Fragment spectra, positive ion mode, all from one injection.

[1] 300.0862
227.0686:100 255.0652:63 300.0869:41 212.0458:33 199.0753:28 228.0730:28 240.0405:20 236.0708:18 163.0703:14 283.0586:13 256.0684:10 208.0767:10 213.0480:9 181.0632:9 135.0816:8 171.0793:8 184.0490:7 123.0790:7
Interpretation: Ion formula probably C16H14NO5+. Retention 3.0 min.

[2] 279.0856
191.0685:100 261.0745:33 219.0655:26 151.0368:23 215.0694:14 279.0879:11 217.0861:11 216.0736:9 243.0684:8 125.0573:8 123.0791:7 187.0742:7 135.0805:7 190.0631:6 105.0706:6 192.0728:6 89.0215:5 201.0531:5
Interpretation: Ion C14H15O6+, likely [M+H]+ of C14H14O6; structure open. This scan alone may not settle the call. Estimated probability 0.83. Retention 2.8 min.
Peak formulas, by exact mass: 89.0215: C3H5O3+ | 151.0368: C8H7O3+ | 187.0742: C12H11O2+ | 191.0685: C11H11O3+ | 201.0531: C12H9O3+

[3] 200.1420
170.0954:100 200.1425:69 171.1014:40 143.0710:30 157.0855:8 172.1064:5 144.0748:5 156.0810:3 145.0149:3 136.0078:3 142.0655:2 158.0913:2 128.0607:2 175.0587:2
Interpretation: Ion formula probably C14H18N+. Possibly formed in the source. Estimated probability 0.84. Retention 3.1 min.
Peak formulas, by exact mass: 143.0710: C10H9N+• | 170.0954: C12H12N+ | 200.1425: C14H18N+ precursor

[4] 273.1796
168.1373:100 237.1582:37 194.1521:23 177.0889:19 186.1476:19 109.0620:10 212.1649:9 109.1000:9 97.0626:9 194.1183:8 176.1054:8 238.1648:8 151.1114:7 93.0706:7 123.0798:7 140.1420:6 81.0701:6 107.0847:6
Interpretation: Small ions: 168.1373 C10H18NO+, 140.1420 C9H18N+, 109.1000 C8H13+, 107.0847 C8H11+. Ranked ion formulas (unconfirmed): C13H25N2O4+ (score 0.15, explains 68%). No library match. Retention 3.2 min.

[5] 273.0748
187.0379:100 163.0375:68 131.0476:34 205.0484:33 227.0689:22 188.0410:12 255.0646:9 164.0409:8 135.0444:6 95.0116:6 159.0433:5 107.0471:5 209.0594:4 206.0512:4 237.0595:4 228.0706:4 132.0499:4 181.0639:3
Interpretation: Ion C15H13O5+, likely [M+H]+ of C15H12O5; structure open. This scan alone may not settle the call. Estimated probability 0.73. Retention 3.0 min.
Chance of each structure for C15H12O5 [M+H]+: Griseoxanthone C, COc1cc(O)c2c(=O)c3c(C)cc(O)cc3oc2c1, p=0.15 | Rubrofusarin, COc1cc(O)c2c(O)c3c(=O)cc(C)oc3cc2c1, p=0.03 | none of these, p=0.82
Peak formulas, by exact mass: 95.0116: C5H3O2+ | 131.0476: C9H7O+ | 159.0433: C10H7O2+ | 163.0375: C9H7O3+ | 187.0379: C11H7O3+ | 205.0484: C11H9O4+ | 227.0689: C14H11O3+

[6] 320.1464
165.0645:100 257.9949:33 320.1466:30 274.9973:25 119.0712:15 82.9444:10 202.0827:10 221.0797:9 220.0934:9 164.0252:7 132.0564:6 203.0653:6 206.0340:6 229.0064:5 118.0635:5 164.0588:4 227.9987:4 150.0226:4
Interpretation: Ion formula C15H23NNaO5+; adduct and structure open. Another ion of the same compound would help confirm this. Retention 3.2 min.

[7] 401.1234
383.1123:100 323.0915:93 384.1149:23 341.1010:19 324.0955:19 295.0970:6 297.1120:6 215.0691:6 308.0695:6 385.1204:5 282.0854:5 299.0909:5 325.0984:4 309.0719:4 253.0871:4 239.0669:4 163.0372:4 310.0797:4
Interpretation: Losses from the precursor: C2H4O2 to 341.1010. Ranked ion formulas (unconfirmed): C19H18FN4O5+ (score 0.23, explains 83%). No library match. Retention 3.0 min.

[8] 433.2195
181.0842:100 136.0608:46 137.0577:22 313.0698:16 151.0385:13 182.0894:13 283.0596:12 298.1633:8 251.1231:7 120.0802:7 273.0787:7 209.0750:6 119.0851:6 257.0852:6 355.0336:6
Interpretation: Small ions: 120.0802 C8H10N+, 119.0851 C9H11+. No formula scored well. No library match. Retention 2.9 min.

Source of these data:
Listed for the study as a whole: Acremonium antarcticum, Acremonium blochii, Acremonium furcatum, Acremonium persicinum
Acquired on: impact HD
Preparation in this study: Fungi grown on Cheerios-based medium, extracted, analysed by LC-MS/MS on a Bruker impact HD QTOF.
Method: LC-MS/MS, Bruker impact HD
Medium: Cheerios-based medium
Dataset: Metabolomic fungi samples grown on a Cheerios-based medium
Keywords: Metabolomic, fungi, Microbes, Cheerios
